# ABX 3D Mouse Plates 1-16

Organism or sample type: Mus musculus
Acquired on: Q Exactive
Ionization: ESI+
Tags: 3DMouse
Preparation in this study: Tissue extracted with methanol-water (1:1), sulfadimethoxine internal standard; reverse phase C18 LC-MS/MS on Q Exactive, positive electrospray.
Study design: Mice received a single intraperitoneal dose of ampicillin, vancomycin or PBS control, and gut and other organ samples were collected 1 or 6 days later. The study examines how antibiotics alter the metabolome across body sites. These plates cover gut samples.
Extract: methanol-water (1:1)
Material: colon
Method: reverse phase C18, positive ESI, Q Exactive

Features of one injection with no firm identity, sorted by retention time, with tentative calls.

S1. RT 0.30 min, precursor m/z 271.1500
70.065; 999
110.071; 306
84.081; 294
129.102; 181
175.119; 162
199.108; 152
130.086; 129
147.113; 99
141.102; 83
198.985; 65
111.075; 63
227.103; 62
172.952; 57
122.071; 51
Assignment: Fragments with one fitting formula: 147.113 C6H15N2O2+, 122.071 C6H8N3+, 110.071 C5H8N3+, 70.065 C4H8N+. Possible markers: 110.071 (histidine immonium), 70.065 (proline immonium).

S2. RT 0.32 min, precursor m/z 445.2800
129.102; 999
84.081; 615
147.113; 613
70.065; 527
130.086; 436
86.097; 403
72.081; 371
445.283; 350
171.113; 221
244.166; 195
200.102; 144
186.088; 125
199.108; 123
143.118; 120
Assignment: Fragments with one fitting formula: 171.113 C8H15N2O2+, 147.113 C6H15N2O2+, 143.118 C7H15N2O+, 130.086 C6H12NO2+, 129.102 C6H13N2O+, 86.097 C5H12N+, 84.081 C5H10N+, 72.081 C4H10N+, 70.065 C4H8N+. Possible markers: 86.097 (leucine or isoleucine immonium), 84.081 (lysine or pipecolate immonium), 70.065 (proline immonium). Candidate ion formulas, none certain: C24H37N4O4+ (96% of fragment height).

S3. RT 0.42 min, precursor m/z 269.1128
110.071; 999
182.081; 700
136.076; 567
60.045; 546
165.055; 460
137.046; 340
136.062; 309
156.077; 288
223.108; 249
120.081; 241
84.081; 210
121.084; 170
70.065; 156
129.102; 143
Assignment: Tentatively Ser-Tyr, NC(CO)C(=O)NC(Cc1ccc(O)cc1)C(=O)O or a related isomer (C12H16N2O5, [M+H]+). Likely class: Carboxylic acids and derivatives.
Fragment ions: 60.045 C2H6NO+; 70.065 C4H8N+; 84.081 C5H10N+; 120.081 C8H10N+; 129.102 C6H13N2O+; 136.076 C8H10NO+; 165.055 C9H9O3+; 182.081 C9H12NO3+ (loss of C3H5NO2); 223.108 C11H15N2O3+ (loss of CH2O2)
Chance of each structure for C12H16N2O5 [M+H]+: Ser-Tyr, NC(CO)C(=O)NC(Cc1ccc(O)cc1)C(=O)O, p=56%; not listed, p=44%

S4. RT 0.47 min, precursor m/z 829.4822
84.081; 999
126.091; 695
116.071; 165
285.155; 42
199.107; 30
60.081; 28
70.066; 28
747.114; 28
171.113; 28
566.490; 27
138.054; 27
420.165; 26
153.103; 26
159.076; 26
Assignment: Fragments with one fitting formula: 126.091 C7H12NO+, 116.071 C5H10NO2+, 84.081 C5H10N+. Possible markers: 84.081 (lysine or pipecolate immonium).

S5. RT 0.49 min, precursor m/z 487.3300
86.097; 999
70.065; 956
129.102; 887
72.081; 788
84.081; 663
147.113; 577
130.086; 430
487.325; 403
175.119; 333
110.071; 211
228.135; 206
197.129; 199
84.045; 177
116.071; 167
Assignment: Fragments with one fitting formula: 147.113 C6H15N2O2+, 130.086 C6H12NO2+, 129.102 C6H13N2O+, 116.071 C5H10NO2+, 110.071 C5H8N3+, 86.097 C5H12N+, 84.081 C5H10N+, 84.045 C4H6NO+, 72.081 C4H10N+, 70.065 C4H8N+. Possible markers: 110.071 (histidine immonium), 86.097 (leucine or isoleucine immonium), 84.081 (lysine or pipecolate immonium).

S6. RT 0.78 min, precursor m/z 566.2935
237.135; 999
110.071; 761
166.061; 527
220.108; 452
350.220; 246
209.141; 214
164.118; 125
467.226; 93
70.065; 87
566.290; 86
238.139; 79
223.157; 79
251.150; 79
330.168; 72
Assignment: Best ion formula, uncertain: C25H40N7O8+.
Fragment ions: 70.065 C4H8N+; 110.071 C5H8N3+; 164.118 C9H14N3+; 166.061 C7H8N3O2+; 209.141 C10H17N4O+; 220.108 C11H14N3O2+; 223.157 C11H19N4O+; 330.168 C15H20N7O2+; 467.226 C20H31N6O7+ (loss of C5H9NO); 566.290 C25H40N7O8+ (precursor)

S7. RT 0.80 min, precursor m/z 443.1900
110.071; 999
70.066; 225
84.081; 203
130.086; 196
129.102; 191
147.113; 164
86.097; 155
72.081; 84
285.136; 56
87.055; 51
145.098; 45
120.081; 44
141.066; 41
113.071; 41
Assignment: Fragments with one fitting formula: 147.113 C6H15N2O2+, 130.086 C6H12NO2+, 129.102 C6H13N2O+, 110.071 C5H8N3+, 87.055 C3H7N2O+, 86.097 C5H12N+, 84.081 C5H10N+, 72.081 C4H10N+, 70.066 C4H8N+. Possible markers: 110.071 (histidine immonium), 86.097 (leucine or isoleucine immonium), 84.081 (lysine or pipecolate immonium).

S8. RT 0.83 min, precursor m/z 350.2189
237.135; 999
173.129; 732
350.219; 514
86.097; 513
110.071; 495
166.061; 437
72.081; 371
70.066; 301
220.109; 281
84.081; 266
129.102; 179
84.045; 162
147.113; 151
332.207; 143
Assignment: Best ion formula, uncertain: C17H28N5O3+.
Fragment ions: 70.066 C4H8N+; 72.081 C4H10N+; 84.045 C4H6NO+; 84.081 C5H10N+; 86.097 C5H12N+; 110.071 C5H8N3+; 129.102 C6H13N2O+; 147.113 C6H15N2O2+; 166.061 C7H8N3O2+; 173.129 C8H17N2O2+; 220.109 C11H14N3O2+; 237.135 C11H17N4O2+; 332.207 C17H26N5O2+ (loss of H2O); 350.219 C17H28N5O3+ (precursor)

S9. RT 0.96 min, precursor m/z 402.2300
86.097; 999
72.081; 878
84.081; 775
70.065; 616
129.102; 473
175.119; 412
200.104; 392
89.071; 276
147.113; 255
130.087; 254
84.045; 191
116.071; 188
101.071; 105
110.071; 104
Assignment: Fragments with one fitting formula: 147.113 C6H15N2O2+, 130.087 C6H12NO2+, 129.102 C6H13N2O+, 116.071 C5H10NO2+, 110.071 C5H8N3+, 101.071 C4H9N2O+, 89.071 C3H9N2O+, 86.097 C5H12N+, 84.081 C5H10N+, 84.045 C4H6NO+, 72.081 C4H10N+, 70.065 C4H8N+. Possible markers: 86.097 (leucine or isoleucine immonium), 84.081 (lysine or pipecolate immonium), 84.045 (glutamate or glutamine fragment).

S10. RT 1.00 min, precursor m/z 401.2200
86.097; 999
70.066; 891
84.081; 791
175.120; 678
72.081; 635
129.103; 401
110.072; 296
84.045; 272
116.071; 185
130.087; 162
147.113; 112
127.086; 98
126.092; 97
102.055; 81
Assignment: Fragments with one fitting formula: 147.113 C6H15N2O2+, 130.087 C6H12NO2+, 129.103 C6H13N2O+, 126.092 C7H12NO+, 116.071 C5H10NO2+, 110.072 C5H8N3+, 102.055 C4H8NO2+, 86.097 C5H12N+, 84.081 C5H10N+, 84.045 C4H6NO+, 72.081 C4H10N+, 70.066 C4H8N+. Possible markers: 110.072 (histidine immonium), 86.097 (leucine or isoleucine immonium), 84.081 (lysine or pipecolate immonium).

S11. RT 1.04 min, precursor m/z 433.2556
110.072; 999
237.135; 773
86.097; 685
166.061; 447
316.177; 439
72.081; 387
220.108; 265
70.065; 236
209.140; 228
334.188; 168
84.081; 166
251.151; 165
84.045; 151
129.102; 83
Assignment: Fragments with one fitting formula: 129.102 C6H13N2O+, 110.072 C5H8N3+, 86.097 C5H12N+, 84.081 C5H10N+, 84.045 C4H6NO+, 72.081 C4H10N+, 70.065 C4H8N+. Possible markers: 110.072 (histidine immonium), 84.081 (lysine or pipecolate immonium), 84.045 (glutamate or glutamine fragment). Candidate ion formulas, none certain: C21H33N6O4+ (97% of fragment height).

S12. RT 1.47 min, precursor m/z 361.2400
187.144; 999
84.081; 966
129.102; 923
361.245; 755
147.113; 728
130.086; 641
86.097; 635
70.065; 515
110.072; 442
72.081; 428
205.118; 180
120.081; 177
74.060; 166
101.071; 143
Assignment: Fragments with one fitting formula: 147.113 C6H15N2O2+, 130.086 C6H12NO2+, 129.102 C6H13N2O+, 120.081 C8H10N+, 110.072 C5H8N3+, 101.071 C4H9N2O+, 86.097 C5H12N+, 84.081 C5H10N+, 74.060 C3H8NO+, 72.081 C4H10N+, 70.065 C4H8N+. Possible markers: 120.081 (phenylalanine immonium), 110.072 (histidine immonium), 86.097 (leucine or isoleucine immonium).

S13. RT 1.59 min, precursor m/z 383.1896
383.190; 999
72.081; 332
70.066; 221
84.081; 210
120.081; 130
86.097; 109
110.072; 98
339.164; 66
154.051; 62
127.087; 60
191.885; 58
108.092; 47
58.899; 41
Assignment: Best ion formula, uncertain: C15H28N4NaO6+. This ion alone may not settle the call.
Fragment ions: 70.066 C4H8N+; 72.081 C4H10N+; 84.081 C5H10N+; 86.097 C5H12N+; 110.072 C5H8N3+; 120.081 C8H10N+; 127.087 C6H11N2O+; 339.164 C13H24N4NaO5+ (loss of C2H4O); 383.190 C15H28N4NaO6+ (precursor)

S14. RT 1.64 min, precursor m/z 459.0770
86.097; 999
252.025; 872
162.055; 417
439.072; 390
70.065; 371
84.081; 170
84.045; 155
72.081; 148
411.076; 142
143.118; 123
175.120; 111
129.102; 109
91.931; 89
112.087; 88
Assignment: Neutral losses: HF to 439.072. Fragments with one fitting formula: 129.102 C6H13N2O+, 112.087 C5H10N3+, 86.097 C5H12N+, 84.081 C5H10N+, 84.045 C4H6NO+, 72.081 C4H10N+, 70.065 C4H8N+. Possible markers: 86.097 (leucine or isoleucine immonium), 84.081 (lysine or pipecolate immonium), 84.045 (glutamate or glutamine fragment).

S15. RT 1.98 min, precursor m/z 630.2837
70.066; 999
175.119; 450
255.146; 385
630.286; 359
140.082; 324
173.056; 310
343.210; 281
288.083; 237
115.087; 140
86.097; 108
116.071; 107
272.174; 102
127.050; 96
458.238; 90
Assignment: Likely formula C24H39N9O11 ([M+H]+, ion C24H40N9O11+).
Fragment ions: 70.066 C4H8N+; 86.097 C5H12N+; 115.087 C5H11N2O+; 116.071 C5H10NO2+; 127.050 C5H7N2O2+; 140.082 C6H10N3O+; 173.056 C6H9N2O4+; 175.119 C6H15N4O2+; 255.146 C11H19N4O3+; 288.083 C10H14N3O7+; 343.210 C14H27N6O4+; 630.286 C24H40N9O11+ (precursor)

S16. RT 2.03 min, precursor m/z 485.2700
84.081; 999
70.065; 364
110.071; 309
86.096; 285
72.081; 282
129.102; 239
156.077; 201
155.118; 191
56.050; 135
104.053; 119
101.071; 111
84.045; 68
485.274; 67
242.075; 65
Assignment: Likely formula C21H36N6O7 ([M+H]+, ion C21H37N6O7+). A better scan would help confirm this.
Fragment ions: 56.050 C3H6N+; 70.065 C4H8N+; 72.081 C4H10N+; 84.045 C4H6NO+; 84.081 C5H10N+; 86.096 C5H12N+; 101.071 C4H9N2O+; 110.071 C5H8N3+; 129.102 C6H13N2O+; 155.118 C8H15N2O+; 156.077 C6H10N3O2+; 485.274 C21H37N6O7+ (precursor)

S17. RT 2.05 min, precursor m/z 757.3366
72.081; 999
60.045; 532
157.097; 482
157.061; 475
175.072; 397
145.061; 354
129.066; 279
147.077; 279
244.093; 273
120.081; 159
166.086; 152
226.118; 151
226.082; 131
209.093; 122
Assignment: Fragments with one fitting formula: 157.061 C6H9N2O3+, 147.077 C5H11N2O3+, 145.061 C5H9N2O3+, 129.066 C5H9N2O2+, 120.081 C8H10N+, 72.081 C4H10N+, 60.045 C2H6NO+. Possible markers: 120.081 (phenylalanine immonium). Candidate ion formulas, none certain: C30H53N4O18+ (97% of fragment height).

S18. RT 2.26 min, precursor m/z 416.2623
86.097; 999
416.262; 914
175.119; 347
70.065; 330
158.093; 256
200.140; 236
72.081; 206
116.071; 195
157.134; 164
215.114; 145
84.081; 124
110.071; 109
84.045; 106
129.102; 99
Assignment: Fragments with one fitting formula: 158.093 C6H12N3O2+, 157.134 C8H17N2O+, 129.102 C6H13N2O+, 116.071 C5H10NO2+, 110.071 C5H8N3+, 86.097 C5H12N+, 84.081 C5H10N+, 84.045 C4H6NO+, 72.081 C4H10N+, 70.065 C4H8N+. Possible markers: 86.097 (leucine or isoleucine immonium), 70.065 (proline immonium). Candidate ion formulas, none certain: C17H34N7O5+ (100% of fragment height). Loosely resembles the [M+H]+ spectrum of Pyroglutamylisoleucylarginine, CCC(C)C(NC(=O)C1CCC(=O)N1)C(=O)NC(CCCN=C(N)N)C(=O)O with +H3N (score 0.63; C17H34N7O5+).

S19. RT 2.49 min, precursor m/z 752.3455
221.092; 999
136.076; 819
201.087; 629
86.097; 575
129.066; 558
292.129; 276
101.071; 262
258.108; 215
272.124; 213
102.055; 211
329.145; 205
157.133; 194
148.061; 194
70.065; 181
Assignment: Likely formula C33H49N7O13 ([M+H]+, ion C33H50N7O13+).
Fragment ions: 70.065 C4H8N+; 86.097 C5H12N+; 101.071 C4H9N2O+; 102.055 C4H8NO2+; 129.066 C5H9N2O2+; 136.076 C8H10NO+; 148.061 C5H10NO4+; 157.133 C8H17N2O+; 201.087 C8H13N2O4+; 221.092 C11H13N2O3+; 258.108 C10H16N3O5+; 272.124 C11H18N3O5+; 292.129 C14H18N3O4+
Chance of each structure for C33H49N7O13 [M+H]+: CC(C)CC(NC(=O)C(C)NC(=O)C(CCC(=O)O)NC(=O)C(C)NC(=O)CNC(=O)C(N)Cc1ccc(O)cc1)C(=O)NC(CCC(=O)O)C(=O)O (in silico), p=7%; CCC(C)C(NC(=O)C(C)NC(=O)C(CCC(=O)O)NC(=O)C(C)NC(=O)CNC(=O)C(N)Cc1ccc(O)cc1)C(=O)NC(CCC(=O)O)C(=O)O (in silico), p=3%; not listed, p=90%

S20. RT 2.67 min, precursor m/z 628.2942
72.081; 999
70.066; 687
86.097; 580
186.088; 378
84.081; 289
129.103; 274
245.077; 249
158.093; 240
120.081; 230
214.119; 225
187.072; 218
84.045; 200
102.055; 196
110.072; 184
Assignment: Best ion formula, uncertain: C26H42N7O11+.
Fragment ions: 70.066 C4H8N+; 72.081 C4H10N+; 84.045 C4H6NO+; 84.081 C5H10N+; 86.097 C5H12N+; 102.055 C4H8NO2+; 110.072 C5H8N3+; 120.081 C8H10N+; 129.103 C6H13N2O+; 158.093 C6H12N3O2+; 186.088 C7H12N3O3+; 187.072 C7H11N2O4+; 214.119 C9H16N3O3+; 245.077 C9H13N2O6+

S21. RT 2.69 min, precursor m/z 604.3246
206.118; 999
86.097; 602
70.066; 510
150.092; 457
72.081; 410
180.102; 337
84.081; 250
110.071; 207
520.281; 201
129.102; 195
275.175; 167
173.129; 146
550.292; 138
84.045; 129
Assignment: Best ion formula, uncertain: C31H46N3O9+.
Fragment ions: 70.066 C4H8N+; 72.081 C4H10N+; 84.045 C4H6NO+; 84.081 C5H10N+; 86.097 C5H12N+; 110.071 C5H8N3+; 129.102 C6H13N2O+; 150.092 C9H12NO+; 173.129 C8H17N2O2+; 180.102 C10H14NO2+; 206.118 C12H16NO2+; 275.175 C16H23N2O2+; 520.281 C30H38N3O5+ (loss of CH8O4); 550.292 C31H40N3O6+ (loss of 3 H2O)
Chance of each structure for C31H45N3O9 [M+H]+: O=C(CCc1ccc(O)cc1)NCCCN(CCCCNCC(=O)C(O)C(O)C(O)CO)C(=O)CCc1ccc(O)cc1 (in silico), p=14%; not listed, p=86%

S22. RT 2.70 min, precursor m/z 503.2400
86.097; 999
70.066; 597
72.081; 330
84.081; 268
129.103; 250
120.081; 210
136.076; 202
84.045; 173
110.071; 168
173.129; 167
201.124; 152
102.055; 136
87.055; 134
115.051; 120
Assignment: Fragments with one fitting formula: 173.129 C8H17N2O2+, 136.076 C8H10NO+, 129.103 C6H13N2O+, 120.081 C8H10N+, 115.051 C4H7N2O2+, 110.071 C5H8N3+, 102.055 C4H8NO2+, 87.055 C3H7N2O+, 86.097 C5H12N+, 84.081 C5H10N+, 84.045 C4H6NO+, 72.081 C4H10N+, 70.066 C4H8N+. Possible markers: 136.076 (tyrosine immonium), 120.081 (phenylalanine immonium), 110.071 (histidine immonium). Candidate ion formulas, none certain: C26H35N2O8+ (95% of fragment height).

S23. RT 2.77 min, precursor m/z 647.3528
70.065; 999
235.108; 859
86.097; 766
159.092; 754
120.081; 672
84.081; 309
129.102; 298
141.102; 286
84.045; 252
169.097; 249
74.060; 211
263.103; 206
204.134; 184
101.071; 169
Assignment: Fragments with one fitting formula: 169.097 C8H13N2O2+, 159.092 C10H11N2+, 141.102 C7H13N2O+, 129.102 C6H13N2O+, 120.081 C8H10N+, 101.071 C4H9N2O+, 86.097 C5H12N+, 84.081 C5H10N+, 84.045 C4H6NO+, 74.060 C3H8NO+, 70.065 C4H8N+. Possible markers: 159.092 (tryptophan immonium), 120.081 (phenylalanine immonium), 86.097 (leucine or isoleucine immonium). Candidate ion formulas, none certain: C34H51N2O10+ (93% of fragment height).

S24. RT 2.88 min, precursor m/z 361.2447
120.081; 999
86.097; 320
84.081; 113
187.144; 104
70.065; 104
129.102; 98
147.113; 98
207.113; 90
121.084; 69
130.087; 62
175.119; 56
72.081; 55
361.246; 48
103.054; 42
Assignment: Tentatively threonylisoleucyllysine, CCC(C)C(NC(=O)C(N)C(C)O)C(=O)NC(CCCCN)C(=O)O or a related isomer (C16H32N4O5, [M+H]+). Likely class: Polypeptides.
Fragment ions: 70.065 C4H8N+; 72.081 C4H10N+; 84.081 C5H10N+; 86.097 C5H12N+; 103.054 C8H7+; 120.081 C8H10N+; 129.102 C6H13N2O+; 130.087 C6H12NO2+; 147.113 C6H15N2O2+; 175.119 C6H15N4O2+; 187.144 C9H19N2O2+; 361.246 C16H33N4O5+ (precursor)
Chance of each structure for C16H32N4O5 [M+H]+: threonylisoleucyllysine, CCC(C)C(NC(=O)C(N)C(C)O)C(=O)NC(CCCCN)C(=O)O, p=5%; threonylleucyllysine, CC(C)CC(NC(=O)C(N)C(C)O)C(=O)NC(CCCCN)C(=O)O, p=5%; not listed, p=90%

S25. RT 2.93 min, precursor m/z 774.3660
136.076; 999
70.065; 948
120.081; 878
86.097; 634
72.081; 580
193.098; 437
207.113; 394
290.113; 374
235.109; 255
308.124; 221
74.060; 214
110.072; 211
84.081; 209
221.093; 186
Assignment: Best ion formula, uncertain: C36H52N7O12+.
Fragment ions: 70.065 C4H8N+; 72.081 C4H10N+; 74.060 C3H8NO+; 84.081 C5H10N+; 86.097 C5H12N+; 110.072 C5H8N3+; 120.081 C8H10N+; 136.076 C8H10NO+; 193.098 C10H13N2O2+; 207.113 C11H15N2O2+; 221.093 C11H13N2O3+; 235.109 C12H15N2O3+; 308.124 C14H18N3O5+

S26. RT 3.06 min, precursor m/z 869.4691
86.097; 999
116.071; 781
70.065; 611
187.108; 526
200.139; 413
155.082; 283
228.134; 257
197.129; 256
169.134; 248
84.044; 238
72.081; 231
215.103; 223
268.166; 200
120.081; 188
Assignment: Fragments with one fitting formula: 169.134 C9H17N2O+, 155.082 C7H11N2O2+, 120.081 C8H10N+, 116.071 C5H10NO2+, 86.097 C5H12N+, 84.044 C4H6NO+, 72.081 C4H10N+, 70.065 C4H8N+. Possible markers: 120.081 (phenylalanine immonium), 86.097 (leucine or isoleucine immonium), 84.044 (glutamate or glutamine fragment).

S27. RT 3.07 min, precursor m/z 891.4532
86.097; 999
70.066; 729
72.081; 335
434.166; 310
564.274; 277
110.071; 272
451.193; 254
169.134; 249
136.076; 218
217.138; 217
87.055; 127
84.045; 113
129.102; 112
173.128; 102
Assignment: Fragments with one fitting formula: 169.134 C9H17N2O+, 136.076 C8H10NO+, 110.071 C5H8N3+, 87.055 C3H7N2O+, 86.097 C5H12N+, 84.045 C4H6NO+, 72.081 C4H10N+, 70.066 C4H8N+. Possible markers: 136.076 (tyrosine immonium), 110.071 (histidine immonium), 86.097 (leucine or isoleucine immonium).

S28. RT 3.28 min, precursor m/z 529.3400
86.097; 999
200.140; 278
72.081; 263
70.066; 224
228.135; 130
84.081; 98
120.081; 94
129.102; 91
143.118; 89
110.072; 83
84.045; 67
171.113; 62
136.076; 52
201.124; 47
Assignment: Fragments with one fitting formula: 171.113 C8H15N2O2+, 136.076 C8H10NO+, 129.102 C6H13N2O+, 120.081 C8H10N+, 86.097 C5H12N+, 84.081 C5H10N+, 84.045 C4H6NO+, 72.081 C4H10N+, 70.066 C4H8N+. Possible markers: 86.097 (leucine or isoleucine immonium), 70.066 (proline immonium).

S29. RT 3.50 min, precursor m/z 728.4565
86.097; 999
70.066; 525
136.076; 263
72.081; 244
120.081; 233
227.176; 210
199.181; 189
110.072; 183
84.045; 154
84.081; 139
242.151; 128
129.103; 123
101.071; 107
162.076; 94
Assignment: Fragments with one fitting formula: 136.076 C8H10NO+, 129.103 C6H13N2O+, 120.081 C8H10N+, 110.072 C5H8N3+, 101.071 C4H9N2O+, 86.097 C5H12N+, 84.081 C5H10N+, 84.045 C4H6NO+, 72.081 C4H10N+, 70.066 C4H8N+. Possible markers: 136.076 (tyrosine immonium), 120.081 (phenylalanine immonium), 110.072 (histidine immonium).
